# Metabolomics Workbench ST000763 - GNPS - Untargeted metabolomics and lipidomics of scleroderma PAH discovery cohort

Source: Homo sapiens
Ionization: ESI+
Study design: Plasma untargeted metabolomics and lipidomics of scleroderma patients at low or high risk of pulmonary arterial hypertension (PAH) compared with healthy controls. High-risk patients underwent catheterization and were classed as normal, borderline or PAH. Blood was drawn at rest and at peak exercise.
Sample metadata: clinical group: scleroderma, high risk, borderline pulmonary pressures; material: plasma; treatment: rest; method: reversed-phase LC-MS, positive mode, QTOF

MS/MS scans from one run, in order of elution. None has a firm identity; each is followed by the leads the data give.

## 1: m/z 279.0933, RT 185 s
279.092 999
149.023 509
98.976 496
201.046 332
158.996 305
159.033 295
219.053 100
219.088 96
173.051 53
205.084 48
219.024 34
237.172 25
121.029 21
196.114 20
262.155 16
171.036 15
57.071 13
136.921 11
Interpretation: Ion formula C18H16OP+; adduct and structure open. Some main peaks are unassigned, so the spectrum may be mixed.

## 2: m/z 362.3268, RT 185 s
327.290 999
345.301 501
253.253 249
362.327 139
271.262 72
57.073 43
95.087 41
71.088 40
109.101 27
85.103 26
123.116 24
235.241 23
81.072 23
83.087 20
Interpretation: Likely the lipid MG 17:0 (C20H40O4, [M+NH4]+). (p = 0.83).
Peak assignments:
  95.087 C7H11+
  253.253 C17H33O+
  271.262 C17H35O2+
  327.290 C20H39O3+
  345.301 C20H41O4+
  362.327 C20H44NO4+ (precursor)

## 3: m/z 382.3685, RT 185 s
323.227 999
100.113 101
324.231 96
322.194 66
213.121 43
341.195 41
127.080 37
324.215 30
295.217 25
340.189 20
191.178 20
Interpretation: Tentative composition C24H48NO2+.

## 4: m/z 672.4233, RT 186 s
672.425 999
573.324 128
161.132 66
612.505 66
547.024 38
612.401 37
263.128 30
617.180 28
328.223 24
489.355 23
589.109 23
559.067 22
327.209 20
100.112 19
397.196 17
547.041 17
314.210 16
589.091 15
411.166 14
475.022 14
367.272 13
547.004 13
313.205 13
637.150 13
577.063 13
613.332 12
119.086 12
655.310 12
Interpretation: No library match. No confident formula. Losses from the precursor: C2H4O2 to 612.401. Small ions: 161.132 C12H17+, 119.086 C9H11+, 100.112 C6H14N+.

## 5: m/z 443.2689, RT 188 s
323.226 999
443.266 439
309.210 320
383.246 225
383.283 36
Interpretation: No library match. Ranked ion formulas (unconfirmed): C21H39N4O4S+, score 0.13. Losses from the precursor: C2H4O2 to 383.246.

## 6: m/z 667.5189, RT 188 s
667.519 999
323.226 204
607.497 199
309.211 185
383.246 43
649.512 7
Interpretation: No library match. Ranked ion formulas (unconfirmed): C36H77O6P2+, score 0.54; C45H67N2O2+, score 0.11. If right, neutral C36H76O6P2, [M+H]+. Under C36H77O6P2+: assigned ions: 607.497 C34H73O4P2+, 383.246 C18H41O4P2+. Losses from the precursor: C2H4O2 to 607.497.

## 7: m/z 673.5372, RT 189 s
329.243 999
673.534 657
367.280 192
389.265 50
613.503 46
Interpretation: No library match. Ranked ion formulas (unconfirmed): C37H73N2O8+, score 0.14.

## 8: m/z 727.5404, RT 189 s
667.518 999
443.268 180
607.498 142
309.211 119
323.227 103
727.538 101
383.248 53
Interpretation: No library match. Ranked ion formulas (unconfirmed): C38H81O8P2+, score 0.24. Losses from the precursor: C2H4O2 to 667.518.

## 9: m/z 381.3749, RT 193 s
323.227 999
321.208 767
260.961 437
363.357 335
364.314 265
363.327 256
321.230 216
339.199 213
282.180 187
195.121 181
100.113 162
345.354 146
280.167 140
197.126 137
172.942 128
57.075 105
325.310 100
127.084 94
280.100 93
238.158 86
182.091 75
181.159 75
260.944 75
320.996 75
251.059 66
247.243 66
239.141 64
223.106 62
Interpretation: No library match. No confident formula. Losses from the precursor: 2 H2O to 345.354.

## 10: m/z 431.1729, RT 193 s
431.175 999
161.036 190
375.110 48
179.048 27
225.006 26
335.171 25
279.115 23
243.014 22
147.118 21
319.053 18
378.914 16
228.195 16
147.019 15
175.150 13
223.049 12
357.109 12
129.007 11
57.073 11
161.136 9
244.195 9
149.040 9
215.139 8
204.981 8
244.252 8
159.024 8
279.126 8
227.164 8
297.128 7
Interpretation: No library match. No confident formula. Losses from the precursor: C4H8 to 375.110. Small ions: 147.118 C11H15+.

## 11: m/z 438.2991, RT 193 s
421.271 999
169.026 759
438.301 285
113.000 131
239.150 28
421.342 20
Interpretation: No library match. Ranked ion formulas (unconfirmed): C21H45NO6P+, score 0.57. Under C21H45NO6P+: assigned ions: 421.271 C21H42O6P+, 169.026 C4H10O5P+, 113.000 CH6O4P+. Losses from the precursor: NH3 to 421.271.

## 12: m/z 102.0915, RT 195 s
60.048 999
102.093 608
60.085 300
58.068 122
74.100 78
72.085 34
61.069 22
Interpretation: Tentative composition C5H12NO+.

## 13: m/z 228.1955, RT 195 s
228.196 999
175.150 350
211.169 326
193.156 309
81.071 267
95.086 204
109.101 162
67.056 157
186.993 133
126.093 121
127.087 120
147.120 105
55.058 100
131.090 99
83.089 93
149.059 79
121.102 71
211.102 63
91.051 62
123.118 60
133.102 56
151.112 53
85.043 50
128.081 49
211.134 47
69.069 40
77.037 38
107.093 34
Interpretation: Ion formula C13H26NO2+; adduct and structure open. A better scan would help confirm this.

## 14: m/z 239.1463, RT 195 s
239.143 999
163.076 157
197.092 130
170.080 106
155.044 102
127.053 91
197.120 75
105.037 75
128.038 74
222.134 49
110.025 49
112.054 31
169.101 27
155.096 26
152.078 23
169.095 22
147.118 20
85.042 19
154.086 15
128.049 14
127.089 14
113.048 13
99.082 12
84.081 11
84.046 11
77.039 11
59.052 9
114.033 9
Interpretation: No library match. No confident formula. Small ions: 147.118 C11H15+, 77.039 C6H5+.

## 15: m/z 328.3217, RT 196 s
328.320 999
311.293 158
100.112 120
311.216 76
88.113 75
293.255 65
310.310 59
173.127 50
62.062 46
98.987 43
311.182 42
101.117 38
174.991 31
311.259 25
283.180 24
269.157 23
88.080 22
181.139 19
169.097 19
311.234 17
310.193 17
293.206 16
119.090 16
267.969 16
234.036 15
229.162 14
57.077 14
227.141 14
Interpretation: Ion formula C20H42NO2+; adduct and structure open.

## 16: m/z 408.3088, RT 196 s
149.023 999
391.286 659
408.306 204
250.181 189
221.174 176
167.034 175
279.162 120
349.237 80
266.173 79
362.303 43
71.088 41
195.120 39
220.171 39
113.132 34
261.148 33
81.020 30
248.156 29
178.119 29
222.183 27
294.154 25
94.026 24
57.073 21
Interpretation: Likely formula C24H38O4 ([M+NH4]+, ion C24H42NO4+). (p = 0.87).
Peak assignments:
  149.023 C8H5O3+
  167.034 C8H7O4+
  221.174 C11H25O4+
  250.181 C15H24NO2+
  266.173 C15H24NO3+
  349.237 C21H33O4+
  362.303 C23H40NO2+
  391.286 C24H39O4+
  408.306 C24H42NO4+ (precursor)
Ranked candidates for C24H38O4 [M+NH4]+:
  Bis(2-ethylhexyl) terephthalate, CCCCC(CC)COC(=O)c1ccc(C(=O)OCC(CC)CCCC)cc1 0.30
  bis(2-ethylhexyl) benzene-1,3-dicarboxylate, CCCCC(CC)COC(=O)c1cccc(C(=O)OCC(CC)CCCC)c1 0.09
  dioctyl benzene-1,4-dicarboxylate, CCCCCCCCOC(=O)c1ccc(C(=O)OCCCCCCCC)cc1 0.06
  bis(6-methylheptyl) benzene-1,3-dicarboxylate, CC(C)CCCCCOC(=O)c1cccc(C(=O)OCCCCCC(C)C)c1 0.04
  dioctyl benzene-1,3-dicarboxylate, CCCCCCCCOC(=O)c1cccc(C(=O)OCCCCCCCC)c1 0.04
  something else 0.47

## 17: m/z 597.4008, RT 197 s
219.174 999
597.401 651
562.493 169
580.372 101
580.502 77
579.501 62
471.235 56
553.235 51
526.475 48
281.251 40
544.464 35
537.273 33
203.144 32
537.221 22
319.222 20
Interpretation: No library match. Ranked ion formulas (unconfirmed): C34H53N4O5+, score 0.20. Losses from the precursor: NH3 to 580.372.

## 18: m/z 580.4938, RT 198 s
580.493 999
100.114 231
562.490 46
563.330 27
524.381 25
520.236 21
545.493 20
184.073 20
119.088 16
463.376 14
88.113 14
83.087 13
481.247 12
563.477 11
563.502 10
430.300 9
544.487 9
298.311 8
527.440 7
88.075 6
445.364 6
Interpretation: Tentative composition C35H66NO5+. A better scan would help confirm this.

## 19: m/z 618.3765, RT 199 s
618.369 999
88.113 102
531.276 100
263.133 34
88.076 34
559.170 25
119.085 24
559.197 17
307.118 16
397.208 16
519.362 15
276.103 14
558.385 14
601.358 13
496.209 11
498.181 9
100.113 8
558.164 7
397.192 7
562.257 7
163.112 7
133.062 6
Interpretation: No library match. No confident formula. Small ions: 163.112 C11H15O+, 119.085 C9H11+, 88.076 C4H10NO+.
